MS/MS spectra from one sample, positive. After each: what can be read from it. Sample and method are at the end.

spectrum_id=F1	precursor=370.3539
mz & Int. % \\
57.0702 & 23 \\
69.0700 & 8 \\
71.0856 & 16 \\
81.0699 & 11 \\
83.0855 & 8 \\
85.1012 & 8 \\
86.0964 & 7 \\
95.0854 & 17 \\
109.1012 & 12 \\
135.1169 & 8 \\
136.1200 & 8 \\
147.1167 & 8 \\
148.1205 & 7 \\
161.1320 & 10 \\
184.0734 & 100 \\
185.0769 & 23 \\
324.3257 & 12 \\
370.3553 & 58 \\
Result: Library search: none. Formula: undetermined. Low-mass fragments fit 161.1320 C12H17+, 147.1167 C11H15+, 135.1169 C10H15+, 109.1012 C8H13+, 95.0854 C7H11+, 86.0964 C5H12N+, 85.1012 C6H13+, 83.0855 C6H11+, 81.0699 C6H9+, 71.0856 C5H11+, 69.0700 C5H9+, 57.0702 C4H9+. Retention 17.0 min.

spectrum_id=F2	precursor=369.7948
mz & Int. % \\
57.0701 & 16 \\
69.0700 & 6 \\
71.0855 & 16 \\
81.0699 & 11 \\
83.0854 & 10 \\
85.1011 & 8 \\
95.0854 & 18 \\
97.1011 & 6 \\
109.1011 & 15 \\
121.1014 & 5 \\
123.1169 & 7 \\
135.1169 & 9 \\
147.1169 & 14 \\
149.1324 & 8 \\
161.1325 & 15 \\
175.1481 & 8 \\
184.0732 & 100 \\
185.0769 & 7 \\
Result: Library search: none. Formula: undetermined. Low-mass fragments fit 161.1325 C12H17+, 149.1324 C11H17+, 147.1169 C11H15+, 135.1169 C10H15+, 123.1169 C9H15+, 121.1014 C9H13+, 109.1011 C8H13+, 97.1011 C7H13+, 95.0854 C7H11+, 85.1011 C6H13+, 83.0854 C6H11+, 81.0699 C6H9+, 71.0855 C5H11+, 69.0700 C5H9+, 57.0701 C4H9+. Retention 17.0 min.

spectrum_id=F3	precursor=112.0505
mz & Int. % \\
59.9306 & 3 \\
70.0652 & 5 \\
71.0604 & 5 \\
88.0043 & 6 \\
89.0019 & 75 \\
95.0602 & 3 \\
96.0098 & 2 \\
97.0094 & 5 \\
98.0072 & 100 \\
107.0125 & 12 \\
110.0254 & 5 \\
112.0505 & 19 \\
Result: Tentative composition C4H6N3O+. This spectrum alone may not be enough to confirm it. Some main peaks are unassigned, so the spectrum may be mixed. Retention 17.1 min.

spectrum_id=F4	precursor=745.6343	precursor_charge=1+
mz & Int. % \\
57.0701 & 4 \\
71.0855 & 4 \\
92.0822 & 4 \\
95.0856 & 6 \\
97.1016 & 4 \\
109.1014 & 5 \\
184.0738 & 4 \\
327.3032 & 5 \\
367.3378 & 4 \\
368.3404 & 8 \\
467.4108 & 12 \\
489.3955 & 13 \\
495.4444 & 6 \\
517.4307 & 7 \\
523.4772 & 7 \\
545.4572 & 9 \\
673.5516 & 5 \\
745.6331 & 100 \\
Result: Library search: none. Formula: undetermined. Low-mass fragments fit 109.1014 C8H13+, 97.1016 C7H13+, 95.0856 C7H11+, 71.0855 C5H11+, 57.0701 C4H9+. Retention 17.1 min.

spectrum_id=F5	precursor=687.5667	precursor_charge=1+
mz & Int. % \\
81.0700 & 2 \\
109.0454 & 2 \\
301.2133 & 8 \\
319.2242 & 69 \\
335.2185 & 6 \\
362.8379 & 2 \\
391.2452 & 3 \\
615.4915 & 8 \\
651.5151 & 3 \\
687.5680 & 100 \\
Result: Ion C45H76NaO3+, likely [M+Na]+ of C45H76O3; structure open. (p = 0.71). Retention 17.1 min.
Peak formulas, by exact mass: 301.2133 C18H30NaO2+; 319.2242 C18H32NaO3+; 687.5680 C45H76NaO3+ precursor

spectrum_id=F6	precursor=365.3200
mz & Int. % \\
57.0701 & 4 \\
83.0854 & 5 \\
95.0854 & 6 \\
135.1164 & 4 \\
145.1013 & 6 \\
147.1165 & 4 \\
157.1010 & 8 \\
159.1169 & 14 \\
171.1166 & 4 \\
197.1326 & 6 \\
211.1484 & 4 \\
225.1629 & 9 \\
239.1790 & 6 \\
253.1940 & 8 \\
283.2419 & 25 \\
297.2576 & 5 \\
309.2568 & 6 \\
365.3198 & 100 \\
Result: Ion C27H41+, likely [M+H-2H2O]+ of C27H44O2; structure open. (p = 0.84). Retention 17.1 min.
Peak formulas, by exact mass: 57.0701 C4H9+; 83.0854 C6H11+; 95.0854 C7H11+; 135.1164 C10H15+; 145.1013 C11H13+; 147.1165 C11H15+; 157.1010 C12H13+; 159.1169 C12H15+; 171.1166 C13H15+; 197.1326 C15H17+; 211.1484 C16H19+; 225.1629 C17H21+; 239.1790 C18H23+; 253.1940 C19H25+; 283.2419 C21H31+ (C6H10 lost); 297.2576 C22H33+ (C5H8 lost); 309.2568 C23H33+ (C4H8 lost); 365.3198 C27H41+ precursor
Candidates for C27H44O2 [M+H-2H2O]+, with the chance of each: 0.07 CC(C)CCC1OC1(C)C1CCC2C3CC=C4CC(O)CCC4(C)C3CCC21C; 0.03 CC(C)CCCC(C)C1CCC2C3=CC=C4CC(O)(O)CCC4(C)C3CCC21C; 0.03 CC(C)CCCC(C)C1CCC2C1(C)CCC1C3(C)CCC(O)CC3=CC3OC312; 0.87 not listed

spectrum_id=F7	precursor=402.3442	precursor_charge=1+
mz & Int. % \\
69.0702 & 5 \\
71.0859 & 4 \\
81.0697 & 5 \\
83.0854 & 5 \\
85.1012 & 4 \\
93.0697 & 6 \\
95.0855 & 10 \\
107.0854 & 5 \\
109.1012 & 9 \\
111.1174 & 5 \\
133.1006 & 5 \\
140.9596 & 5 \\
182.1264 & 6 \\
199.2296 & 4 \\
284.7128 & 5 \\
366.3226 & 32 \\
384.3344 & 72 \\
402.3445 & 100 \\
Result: Ion formula C27H45O2+; adduct and structure open. The selected precursor is its M+1 isotope peak. Retention 17.1 min.

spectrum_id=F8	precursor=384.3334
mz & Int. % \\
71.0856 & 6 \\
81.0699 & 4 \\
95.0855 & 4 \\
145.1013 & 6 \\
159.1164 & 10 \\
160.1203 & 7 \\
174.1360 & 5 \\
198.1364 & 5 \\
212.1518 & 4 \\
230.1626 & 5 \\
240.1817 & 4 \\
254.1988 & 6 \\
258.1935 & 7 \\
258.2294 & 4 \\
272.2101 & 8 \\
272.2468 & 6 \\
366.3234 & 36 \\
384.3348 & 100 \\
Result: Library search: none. Formula: undetermined. Precursor loses H2O to 366.3234. Low-mass fragments fit 159.1164 C12H15+, 145.1013 C11H13+, 95.0855 C7H11+, 81.0699 C6H9+, 71.0856 C5H11+. Retention 17.1 min.

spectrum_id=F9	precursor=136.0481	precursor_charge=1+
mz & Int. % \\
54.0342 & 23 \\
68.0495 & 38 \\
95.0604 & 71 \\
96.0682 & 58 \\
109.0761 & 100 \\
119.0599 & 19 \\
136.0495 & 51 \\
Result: Ion formula C4H7N3NaO+; adduct and structure open. Another ion of the same compound would help confirm this. Retention 17.2 min.

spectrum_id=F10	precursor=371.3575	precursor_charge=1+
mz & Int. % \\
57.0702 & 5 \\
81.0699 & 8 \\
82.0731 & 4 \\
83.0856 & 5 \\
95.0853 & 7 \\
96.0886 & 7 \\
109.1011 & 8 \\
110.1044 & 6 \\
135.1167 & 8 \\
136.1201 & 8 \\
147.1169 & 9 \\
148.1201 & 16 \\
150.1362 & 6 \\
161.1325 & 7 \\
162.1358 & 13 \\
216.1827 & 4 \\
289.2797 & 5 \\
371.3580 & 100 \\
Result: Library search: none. Formula: undetermined. Low-mass fragments fit 161.1325 C12H17+, 147.1169 C11H15+, 135.1167 C10H15+, 109.1011 C8H13+, 95.0853 C7H11+, 83.0856 C6H11+, 81.0699 C6H9+, 57.0702 C4H9+. Retention 17.3 min.

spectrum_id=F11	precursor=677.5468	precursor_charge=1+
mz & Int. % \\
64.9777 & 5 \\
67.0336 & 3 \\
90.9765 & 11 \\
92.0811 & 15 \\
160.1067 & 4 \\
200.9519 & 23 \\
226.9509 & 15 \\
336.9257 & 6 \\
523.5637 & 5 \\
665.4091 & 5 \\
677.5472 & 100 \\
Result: Reads as inorganic or metal-containing ion. (p = 0.65). Retention 18.0 min.

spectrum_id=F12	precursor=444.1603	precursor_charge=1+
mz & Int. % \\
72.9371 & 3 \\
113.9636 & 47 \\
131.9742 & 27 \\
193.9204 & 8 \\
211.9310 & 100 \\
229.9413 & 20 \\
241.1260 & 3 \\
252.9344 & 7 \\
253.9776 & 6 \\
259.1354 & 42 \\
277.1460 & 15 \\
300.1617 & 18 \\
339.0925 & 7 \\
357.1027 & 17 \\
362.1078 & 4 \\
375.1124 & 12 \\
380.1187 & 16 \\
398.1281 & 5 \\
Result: Probably not a sample metabolite as such: iron adduct ion, FeC18H34N3O4S+. (p = 0.55). Retention 18.1 min.

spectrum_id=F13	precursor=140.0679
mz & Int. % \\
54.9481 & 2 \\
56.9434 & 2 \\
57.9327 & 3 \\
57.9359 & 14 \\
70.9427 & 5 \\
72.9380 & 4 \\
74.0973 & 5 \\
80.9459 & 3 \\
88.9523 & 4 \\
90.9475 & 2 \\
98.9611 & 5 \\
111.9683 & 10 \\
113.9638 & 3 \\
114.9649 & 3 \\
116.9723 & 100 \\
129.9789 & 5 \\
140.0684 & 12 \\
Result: Reads as inorganic or metal-containing ion. (p = 0.80). Retention 18.3 min.

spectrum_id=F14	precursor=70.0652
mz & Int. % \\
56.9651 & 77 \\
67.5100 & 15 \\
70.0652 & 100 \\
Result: Ion formula C4H8N+; adduct and structure open. Another ion of the same compound would help confirm this. Retention 18.7 min.

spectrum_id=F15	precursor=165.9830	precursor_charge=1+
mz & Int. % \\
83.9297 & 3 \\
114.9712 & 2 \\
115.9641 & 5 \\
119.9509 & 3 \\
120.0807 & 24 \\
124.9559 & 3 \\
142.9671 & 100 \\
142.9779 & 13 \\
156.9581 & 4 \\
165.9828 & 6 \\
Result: Reads as inorganic or metal-containing ion. (p = 0.80). Retention 18.8 min.

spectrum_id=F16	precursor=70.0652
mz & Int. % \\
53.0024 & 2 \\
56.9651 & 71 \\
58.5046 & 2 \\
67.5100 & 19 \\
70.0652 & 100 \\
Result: Ion formula C4H8N+; adduct and structure open. May be an in-source fragment. Retention 18.9 min.

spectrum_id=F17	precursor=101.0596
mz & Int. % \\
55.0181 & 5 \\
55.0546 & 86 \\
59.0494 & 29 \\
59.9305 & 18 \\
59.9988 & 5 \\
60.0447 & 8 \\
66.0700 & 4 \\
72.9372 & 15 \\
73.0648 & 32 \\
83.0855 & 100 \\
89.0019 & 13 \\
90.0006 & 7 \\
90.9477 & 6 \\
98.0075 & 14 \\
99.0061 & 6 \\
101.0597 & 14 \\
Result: Ion formula C5H9O2+; adduct and structure open. Another ion of the same compound would help confirm this. Retention 18.9 min.

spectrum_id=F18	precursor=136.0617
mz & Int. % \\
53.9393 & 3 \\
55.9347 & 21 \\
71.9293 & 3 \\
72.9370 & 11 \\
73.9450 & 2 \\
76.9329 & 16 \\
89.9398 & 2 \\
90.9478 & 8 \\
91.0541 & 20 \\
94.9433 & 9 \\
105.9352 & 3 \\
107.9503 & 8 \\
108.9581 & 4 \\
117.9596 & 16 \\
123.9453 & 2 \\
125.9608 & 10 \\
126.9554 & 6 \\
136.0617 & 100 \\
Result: Tentative composition C5H6N5+. This spectrum alone may not be enough to confirm it. Retention 19.0 min.

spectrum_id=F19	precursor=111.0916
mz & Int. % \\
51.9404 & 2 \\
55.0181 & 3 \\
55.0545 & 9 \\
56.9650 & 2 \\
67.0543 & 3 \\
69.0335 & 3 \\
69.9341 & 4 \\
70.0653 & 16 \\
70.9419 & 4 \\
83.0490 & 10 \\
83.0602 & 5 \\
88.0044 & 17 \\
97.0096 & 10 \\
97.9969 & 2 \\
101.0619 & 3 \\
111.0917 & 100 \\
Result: Tentative composition C6H11N2+. Retention 19.0 min.

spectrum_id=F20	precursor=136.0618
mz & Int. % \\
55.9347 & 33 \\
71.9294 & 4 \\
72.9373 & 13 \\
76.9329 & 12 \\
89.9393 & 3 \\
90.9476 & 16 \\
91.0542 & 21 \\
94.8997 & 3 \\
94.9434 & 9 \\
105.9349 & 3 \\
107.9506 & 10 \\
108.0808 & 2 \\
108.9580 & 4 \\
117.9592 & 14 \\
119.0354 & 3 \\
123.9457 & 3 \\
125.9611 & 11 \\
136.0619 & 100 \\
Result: Reads as inorganic or metal-containing ion. (p = 0.80). Retention 19.7 min.

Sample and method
Organism or sample type: Homo sapiens
Material: vaginal fluid
Method: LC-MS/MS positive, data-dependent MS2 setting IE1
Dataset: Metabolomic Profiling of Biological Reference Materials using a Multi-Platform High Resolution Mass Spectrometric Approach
